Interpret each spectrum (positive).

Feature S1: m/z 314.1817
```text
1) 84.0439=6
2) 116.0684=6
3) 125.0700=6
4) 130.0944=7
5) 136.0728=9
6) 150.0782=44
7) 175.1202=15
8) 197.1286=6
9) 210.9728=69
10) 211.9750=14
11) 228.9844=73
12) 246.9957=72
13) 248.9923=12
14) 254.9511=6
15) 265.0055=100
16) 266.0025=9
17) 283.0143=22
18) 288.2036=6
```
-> By mass alone: 84.0439 C4H6NO+. Elutes at 1.1 min.

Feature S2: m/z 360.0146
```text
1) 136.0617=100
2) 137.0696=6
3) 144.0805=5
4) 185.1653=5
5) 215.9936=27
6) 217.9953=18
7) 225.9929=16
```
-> By mass alone: 144.0805 C10H10N+, 136.0617 C5H6N5+. Elutes at 1.7 min.

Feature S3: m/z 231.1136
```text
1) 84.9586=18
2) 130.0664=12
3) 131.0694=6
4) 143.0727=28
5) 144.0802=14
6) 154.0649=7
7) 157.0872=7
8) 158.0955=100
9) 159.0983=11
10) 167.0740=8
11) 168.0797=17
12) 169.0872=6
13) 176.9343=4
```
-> [M+H]+ of C13H14N2O2, probably Tetrahydroharman-3-carboxylic acid, CC1NC(C(=O)O)Cc2c1[nH]c1ccccc21. Likely class: Harmala alkaloids. Elutes at 2.3 min.
Possible structures for C13H14N2O2 [M+H]+ (probability): 84% Tetrahydroharman-3-carboxylic acid, CC1NC(C(=O)O)Cc2c1[nH]c1ccccc21; 16% other
Fragment ions: m/z 168.0797 C12H10N+ (loss of CH5NO2); m/z 158.0955 C11H12N+ (loss of C2H3NO2); m/z 154.0649 C11H8N+ (loss of C2H7NO2); m/z 144.0802 C10H10N+ (loss of C3H5NO2); m/z 143.0727 C10H9N+•

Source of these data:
Organism or sample type: Acinonyx jubatus
Mass spectrometer: maXis
Method: C18 positive ESI maXis
Treatment: original diet (Special Beef)
Material: feces
Health: unhealthy
Data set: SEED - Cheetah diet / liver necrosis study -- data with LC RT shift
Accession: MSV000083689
